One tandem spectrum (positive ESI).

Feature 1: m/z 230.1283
(158.097 100%) (C11H12N+ (loss of C2H4N2O))|(143.074 70%) (C10H9N+•)|(130.063 30%)|(144.079 22%)|(73.043 19%)|(170.097 19%) (C12H12N+ (loss of CH4N2O))|(167.071 19%)|(115.052 16%)|(132.079 15%)|(185.109 15%) (C12H13N2+ (loss of CH3NO))|(117.057 14%) (C8H7N+•)|(230.129 13%) (C13H16N3O+ precursor)|(168.083 13%)|(154.061 13%)|(129.069 12%)|(159.091 11%) (C10H11N2+ (loss of C3H5NO))|(142.062 10%)|(213.102 8%) (C13H13N2O+ (loss of NH3))|(141.068 8%)|(170.996 8%)|(128.067 7%)|(194.085 6%)|(168.069 6%)|(156.086 5%)|(116.059 5%).
C13H16N3O+; most likely C13H15N3O as [M+H]+. No structure assigned. Retention 4.6 min.
Ranked candidates for C13H15N3O [M+H]+: 0.10 CC1NC(C(N)=O)Cc2c1[nH]c1ccccc21; 0.04 6-amino-6,7,8,9-tetrahydro-5H-carbazole-3-carboxamide, NC(=O)c1ccc2[nH]c3c(c2c1)CC(N)CC3; 0.86 not listed

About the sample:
Source given for the study: vinegar
MS platform: Agilent 5977B,  TripleTOF5600
Material: commercial vinegar
Data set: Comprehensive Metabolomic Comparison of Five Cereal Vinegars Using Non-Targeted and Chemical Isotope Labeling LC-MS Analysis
Tags: GC-MS, LC-MS
